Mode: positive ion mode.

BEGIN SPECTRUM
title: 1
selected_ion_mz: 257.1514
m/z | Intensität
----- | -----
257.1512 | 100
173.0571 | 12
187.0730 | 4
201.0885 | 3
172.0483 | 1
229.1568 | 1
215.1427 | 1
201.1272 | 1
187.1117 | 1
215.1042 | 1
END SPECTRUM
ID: Tentative composition C15H22NaO2+. Observed at 13.5 min.

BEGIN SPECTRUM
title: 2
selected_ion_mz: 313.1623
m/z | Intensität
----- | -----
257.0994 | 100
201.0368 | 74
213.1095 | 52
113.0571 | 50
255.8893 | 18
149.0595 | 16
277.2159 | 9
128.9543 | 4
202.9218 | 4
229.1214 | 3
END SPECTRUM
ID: Likely formula C14H26O6 ([M+Na]+, ion C14H26NaO6+). Observed at 12.3 min.
Chance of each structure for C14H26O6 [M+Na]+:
- 0.14 CC(C)(C)OC(=O)OCCCCOC(=O)OC(C)(C)C (in silico)
- 0.86 other

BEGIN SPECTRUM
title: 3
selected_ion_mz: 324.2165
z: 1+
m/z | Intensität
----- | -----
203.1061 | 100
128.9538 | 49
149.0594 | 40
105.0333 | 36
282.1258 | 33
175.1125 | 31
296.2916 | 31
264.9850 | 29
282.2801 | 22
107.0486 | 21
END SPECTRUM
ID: Tentative composition C18H30NO4+. Observed at 14.3 min.

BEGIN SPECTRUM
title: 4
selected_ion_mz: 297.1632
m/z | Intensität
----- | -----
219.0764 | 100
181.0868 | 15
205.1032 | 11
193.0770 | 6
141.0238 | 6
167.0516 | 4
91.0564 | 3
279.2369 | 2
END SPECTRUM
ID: Composition C23H21+; not identified further. A better scan would help confirm this. Some main peaks are unassigned, so the spectrum may be mixed. Observed at 15.1 min.

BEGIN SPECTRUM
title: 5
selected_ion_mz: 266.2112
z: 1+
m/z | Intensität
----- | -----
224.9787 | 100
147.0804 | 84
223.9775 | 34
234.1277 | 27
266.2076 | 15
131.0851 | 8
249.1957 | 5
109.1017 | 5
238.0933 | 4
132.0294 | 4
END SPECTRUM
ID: Tentative composition C16H28NO2+. Another ion of the same compound would help confirm this. Some main peaks are unassigned, so the spectrum may be mixed. Observed at 12.0 min.

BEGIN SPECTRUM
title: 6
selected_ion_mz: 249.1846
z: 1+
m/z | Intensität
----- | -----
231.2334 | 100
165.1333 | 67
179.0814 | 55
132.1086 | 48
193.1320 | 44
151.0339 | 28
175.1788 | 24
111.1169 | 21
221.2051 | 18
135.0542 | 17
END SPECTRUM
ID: Composition C16H25O2+; not identified further. A better scan would help confirm this. Some main peaks are unassigned, so the spectrum may be mixed. Observed at 14.3 min.

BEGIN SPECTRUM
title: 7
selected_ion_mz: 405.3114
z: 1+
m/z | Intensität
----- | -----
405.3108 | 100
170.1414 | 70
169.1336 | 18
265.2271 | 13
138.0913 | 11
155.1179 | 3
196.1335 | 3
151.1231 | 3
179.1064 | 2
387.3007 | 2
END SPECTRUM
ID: Ranked ion formulas (unconfirmed): C24H41N2O3+ 0.72. The first would be C24H40N2O3 as [M+H]+. Low-mass fragments fit 169.1336 C9H17N2O+, 138.0913 C8H12NO+. Observed at 12.7 min.

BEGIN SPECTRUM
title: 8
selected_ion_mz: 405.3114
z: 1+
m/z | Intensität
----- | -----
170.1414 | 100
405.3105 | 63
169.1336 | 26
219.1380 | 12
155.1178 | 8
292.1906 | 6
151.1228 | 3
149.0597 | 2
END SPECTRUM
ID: Ranked ion formulas (unconfirmed): C24H41N2O3+ 0.82. The first would be C24H40N2O3 as [M+H]+. Low-mass fragments fit 169.1336 C9H17N2O+, 155.1178 C8H15N2O+. Observed at 13.8 min.

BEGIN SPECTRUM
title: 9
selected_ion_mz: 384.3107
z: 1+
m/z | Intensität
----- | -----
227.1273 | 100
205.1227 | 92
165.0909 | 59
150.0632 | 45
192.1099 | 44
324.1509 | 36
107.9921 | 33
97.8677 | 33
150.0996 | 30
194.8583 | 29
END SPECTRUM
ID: Tentative composition C22H42NO4+. Observed at 15.3 min.

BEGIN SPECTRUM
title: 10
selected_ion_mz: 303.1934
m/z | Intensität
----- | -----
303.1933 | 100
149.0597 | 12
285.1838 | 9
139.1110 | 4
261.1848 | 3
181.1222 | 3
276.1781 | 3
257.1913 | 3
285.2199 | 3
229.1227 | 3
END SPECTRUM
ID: Precursor loses H2O to 285.1838. Observed at 11.9 min.

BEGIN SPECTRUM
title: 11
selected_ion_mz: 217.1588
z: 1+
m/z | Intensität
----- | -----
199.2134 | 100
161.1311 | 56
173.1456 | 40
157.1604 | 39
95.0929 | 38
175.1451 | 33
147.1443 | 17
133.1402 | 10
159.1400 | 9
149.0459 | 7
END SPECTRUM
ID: Composition C15H21O+; not identified further. A better scan would help confirm this. Some main peaks are unassigned, so the spectrum may be mixed. Observed at 13.3 min.

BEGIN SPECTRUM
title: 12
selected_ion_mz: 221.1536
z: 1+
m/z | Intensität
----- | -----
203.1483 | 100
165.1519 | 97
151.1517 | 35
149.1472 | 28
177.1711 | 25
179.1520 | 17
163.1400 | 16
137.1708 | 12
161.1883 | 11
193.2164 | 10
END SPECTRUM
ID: Composition C14H21O2+; not identified further. A better scan would help confirm this. Some main peaks are unassigned, so the spectrum may be mixed. Observed at 12.9 min.

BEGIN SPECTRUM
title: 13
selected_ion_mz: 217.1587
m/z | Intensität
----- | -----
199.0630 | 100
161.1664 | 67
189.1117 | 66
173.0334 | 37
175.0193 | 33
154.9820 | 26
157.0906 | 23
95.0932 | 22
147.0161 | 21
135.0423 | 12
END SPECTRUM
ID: Composition C15H21O+; not identified further. A better scan would help confirm this. Some main peaks are unassigned, so the spectrum may be mixed. Observed at 12.3 min.

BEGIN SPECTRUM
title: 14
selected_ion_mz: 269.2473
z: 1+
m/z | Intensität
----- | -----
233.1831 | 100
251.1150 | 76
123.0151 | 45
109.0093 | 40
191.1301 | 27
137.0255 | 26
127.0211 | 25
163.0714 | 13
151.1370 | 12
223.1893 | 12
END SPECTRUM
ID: Composition C17H33O2+; not identified further. A better scan would help confirm this. Some main peaks are unassigned, so the spectrum may be mixed. Observed at 13.5 min.

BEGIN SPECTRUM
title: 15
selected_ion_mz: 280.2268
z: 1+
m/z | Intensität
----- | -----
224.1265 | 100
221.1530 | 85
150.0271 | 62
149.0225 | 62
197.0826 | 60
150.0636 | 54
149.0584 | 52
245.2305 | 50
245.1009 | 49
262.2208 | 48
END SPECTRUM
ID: Tentative composition C17H30NO2+. Observed at 12.6 min.

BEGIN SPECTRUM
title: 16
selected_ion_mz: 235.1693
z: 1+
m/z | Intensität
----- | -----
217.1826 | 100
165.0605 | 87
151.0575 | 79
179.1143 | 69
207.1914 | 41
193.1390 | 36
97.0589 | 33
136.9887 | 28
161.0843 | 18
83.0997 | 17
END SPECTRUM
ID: Composition C15H23O2+; not identified further. A better scan would help confirm this. Some main peaks are unassigned, so the spectrum may be mixed. Observed at 13.7 min.

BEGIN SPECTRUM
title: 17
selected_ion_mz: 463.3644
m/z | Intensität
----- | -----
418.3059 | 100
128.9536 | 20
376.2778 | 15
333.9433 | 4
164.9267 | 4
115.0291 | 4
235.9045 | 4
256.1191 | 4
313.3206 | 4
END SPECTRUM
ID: Ranked ion formulas (unconfirmed): C26H47N4O3+ 0.13. Precursor loses C2H7N to 418.3059. Observed at 12.9 min.

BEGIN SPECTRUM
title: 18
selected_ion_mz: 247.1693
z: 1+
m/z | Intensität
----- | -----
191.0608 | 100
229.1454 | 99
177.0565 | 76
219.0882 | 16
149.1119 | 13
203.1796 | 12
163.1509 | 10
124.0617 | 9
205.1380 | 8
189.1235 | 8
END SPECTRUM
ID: Composition C16H23O2+; not identified further. A better scan would help confirm this. Some main peaks are unassigned, so the spectrum may be mixed. Observed at 12.8 min.

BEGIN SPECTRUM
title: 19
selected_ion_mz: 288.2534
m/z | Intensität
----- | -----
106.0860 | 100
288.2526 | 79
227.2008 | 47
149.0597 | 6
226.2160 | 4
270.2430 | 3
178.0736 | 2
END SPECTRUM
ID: Tentatively Lauryl diethanolamide, CCCCCCCCCCCC(=O)N(CCO)CCO or a related isomer (C16H33NO3, [M+H]+). Observed at 12.1 min.
Chance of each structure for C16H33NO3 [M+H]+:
- 0.66 Lauryl diethanolamide, CCCCCCCCCCCC(=O)N(CCO)CCO
- 0.34 other

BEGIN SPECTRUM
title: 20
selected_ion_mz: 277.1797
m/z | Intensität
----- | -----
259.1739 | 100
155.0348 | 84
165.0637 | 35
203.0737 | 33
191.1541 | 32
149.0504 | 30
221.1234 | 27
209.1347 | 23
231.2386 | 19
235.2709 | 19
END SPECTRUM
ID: Composition C17H25O3+; not identified further. A better scan would help confirm this. Some main peaks are unassigned, so the spectrum may be mixed. Observed at 12.5 min.

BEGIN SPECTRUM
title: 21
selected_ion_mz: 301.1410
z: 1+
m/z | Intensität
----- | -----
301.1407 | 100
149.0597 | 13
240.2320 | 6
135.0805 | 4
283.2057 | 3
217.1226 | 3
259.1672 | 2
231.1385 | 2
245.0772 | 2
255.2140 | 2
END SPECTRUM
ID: Tentative composition C16H22NaO4+. Observed at 14.2 min.

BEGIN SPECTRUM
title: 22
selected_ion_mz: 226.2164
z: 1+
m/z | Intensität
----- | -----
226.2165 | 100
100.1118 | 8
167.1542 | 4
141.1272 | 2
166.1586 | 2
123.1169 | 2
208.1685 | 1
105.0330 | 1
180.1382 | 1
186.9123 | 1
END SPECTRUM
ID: Tentative composition C14H28NO+. Another ion of the same compound would help confirm this. Observed at 12.9 min.

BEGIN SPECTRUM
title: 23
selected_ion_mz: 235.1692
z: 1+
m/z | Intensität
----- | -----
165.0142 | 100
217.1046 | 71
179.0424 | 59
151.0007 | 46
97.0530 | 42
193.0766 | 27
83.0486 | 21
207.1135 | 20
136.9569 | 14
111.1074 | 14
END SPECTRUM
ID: Composition C15H23O2+; not identified further. A better scan would help confirm this. Some main peaks are unassigned, so the spectrum may be mixed. Observed at 12.7 min.

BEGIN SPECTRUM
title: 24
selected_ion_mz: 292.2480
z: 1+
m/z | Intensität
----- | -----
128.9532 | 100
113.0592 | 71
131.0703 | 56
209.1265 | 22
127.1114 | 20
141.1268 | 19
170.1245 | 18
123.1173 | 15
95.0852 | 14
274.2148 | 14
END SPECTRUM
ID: Unknown. Observed at 12.7 min.

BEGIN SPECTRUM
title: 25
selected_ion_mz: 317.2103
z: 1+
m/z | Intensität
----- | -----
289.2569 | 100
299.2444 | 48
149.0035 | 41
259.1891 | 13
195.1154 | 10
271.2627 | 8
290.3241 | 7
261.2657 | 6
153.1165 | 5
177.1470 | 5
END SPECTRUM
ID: Composition C20H29O3+; not identified further. A better scan would help confirm this. Some main peaks are unassigned, so the spectrum may be mixed. Observed at 12.0 min.

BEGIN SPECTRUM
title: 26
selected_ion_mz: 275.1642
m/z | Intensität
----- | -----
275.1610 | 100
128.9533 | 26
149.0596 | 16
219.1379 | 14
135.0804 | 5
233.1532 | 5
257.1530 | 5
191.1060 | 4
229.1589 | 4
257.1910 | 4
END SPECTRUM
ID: Precursor loses H2O to 257.1530, C2H2O to 233.1532, CH2O2 to 229.1589. Low-mass fragments fit 135.0804 C9H11O+. Observed at 12.5 min.

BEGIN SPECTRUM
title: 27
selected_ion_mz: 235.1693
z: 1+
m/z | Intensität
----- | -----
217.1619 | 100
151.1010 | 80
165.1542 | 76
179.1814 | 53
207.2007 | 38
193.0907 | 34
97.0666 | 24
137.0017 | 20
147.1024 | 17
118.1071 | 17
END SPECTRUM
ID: Tentative composition C15H23O2+. Some main peaks are unassigned, so the spectrum may be mixed. Observed at 14.8 min.

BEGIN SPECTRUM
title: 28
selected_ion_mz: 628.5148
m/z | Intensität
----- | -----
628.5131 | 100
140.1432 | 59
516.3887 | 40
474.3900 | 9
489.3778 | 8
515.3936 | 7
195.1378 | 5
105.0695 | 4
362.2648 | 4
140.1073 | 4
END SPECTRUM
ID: Ranked ion formulas (unconfirmed): C36H70NO7+ 0.82. Low-mass fragments fit 140.1432 C9H18N+, 140.1073 C8H14NO+, 105.0695 C8H9+. Observed at 14.4 min.

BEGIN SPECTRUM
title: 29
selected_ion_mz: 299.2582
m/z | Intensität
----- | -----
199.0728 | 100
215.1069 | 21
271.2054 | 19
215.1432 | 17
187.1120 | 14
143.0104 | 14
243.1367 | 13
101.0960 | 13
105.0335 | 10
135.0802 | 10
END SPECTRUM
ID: Tentative composition C18H35O3+. A better scan would help confirm this. Observed at 14.4 min.

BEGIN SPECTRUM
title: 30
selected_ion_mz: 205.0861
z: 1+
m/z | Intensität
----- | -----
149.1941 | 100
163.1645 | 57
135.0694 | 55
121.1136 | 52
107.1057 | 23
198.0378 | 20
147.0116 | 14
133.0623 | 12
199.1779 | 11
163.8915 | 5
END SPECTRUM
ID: Likely inorganic or metal-containing ion. A better scan would help confirm this. Observed at 13.9 min.

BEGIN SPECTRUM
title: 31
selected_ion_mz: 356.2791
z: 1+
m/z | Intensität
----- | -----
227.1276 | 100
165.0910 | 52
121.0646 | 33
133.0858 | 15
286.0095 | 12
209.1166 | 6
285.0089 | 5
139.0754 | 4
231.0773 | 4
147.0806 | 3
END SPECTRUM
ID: Tentatively CC(C)(C)CC(C)(C)c1ccc(OCCOCCOCCO)cc1 (C20H34O4, [M+NH4]+). Likely class: Benzene and substituted derivatives. Observed at 15.2 min.
Chance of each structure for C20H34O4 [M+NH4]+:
- 0.64 CC(C)(C)CC(C)(C)c1ccc(OCCOCCOCCO)cc1
- 0.06 CCCCCC(C)(C)c1ccc(OCCOCCOCCO)cc1
- 0.30 other

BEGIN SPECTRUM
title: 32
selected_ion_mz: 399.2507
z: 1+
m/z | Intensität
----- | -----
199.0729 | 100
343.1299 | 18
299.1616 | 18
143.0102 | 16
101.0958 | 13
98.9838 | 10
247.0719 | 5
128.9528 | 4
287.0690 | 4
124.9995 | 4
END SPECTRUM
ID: [M+H]+ of C18H39O7P, probably Tri(butoxyethyl)phosphate, CCCCOCCOP(=O)(OCCOCCCC)OCCOCCCC. Likely class: Organic phosphoric acids and derivatives. Observed at 12.1 min.
Chance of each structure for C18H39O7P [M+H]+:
- 0.89 Tri(butoxyethyl)phosphate, CCCCOCCOP(=O)(OCCOCCCC)OCCOCCCC
- 0.11 other

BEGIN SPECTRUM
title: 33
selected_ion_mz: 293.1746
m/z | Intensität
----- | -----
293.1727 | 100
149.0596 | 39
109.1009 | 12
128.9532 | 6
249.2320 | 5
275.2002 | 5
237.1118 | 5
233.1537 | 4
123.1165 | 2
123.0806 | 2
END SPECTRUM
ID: Ranked ion formulas (unconfirmed): C17H25O4+ 0.67. The first would be C17H24O4 as [M+H]+. Precursor loses C4H8 to 237.1118. Low-mass fragments fit 123.1165 C9H15+, 109.1009 C8H13+. Observed at 12.6 min.

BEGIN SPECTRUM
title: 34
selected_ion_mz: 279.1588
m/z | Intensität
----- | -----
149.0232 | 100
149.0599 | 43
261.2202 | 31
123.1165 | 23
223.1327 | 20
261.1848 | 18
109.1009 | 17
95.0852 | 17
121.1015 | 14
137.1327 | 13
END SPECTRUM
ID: Likely formula C16H22O4 ([M+H]+, ion C16H23O4+). Likely class: Benzene and substituted derivatives. Observed at 12.6 min.
Chance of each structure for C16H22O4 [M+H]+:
- 0.13 Dibutyl phthalate, CCCCOC(=O)c1ccccc1C(=O)OCCCC
- 0.03 Octyl hydrogen phthalate, CCCCCCCCOC(=O)c1ccccc1C(=O)O
- 0.84 other

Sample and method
Sample origin: Homo sapiens
Acquired on: LTQ Orbitrap Velos
Material: primary lung fibroblasts
Method: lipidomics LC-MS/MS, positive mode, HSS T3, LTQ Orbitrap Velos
Time: 0 h
Treatment: mock infection (no virus)
Dataset: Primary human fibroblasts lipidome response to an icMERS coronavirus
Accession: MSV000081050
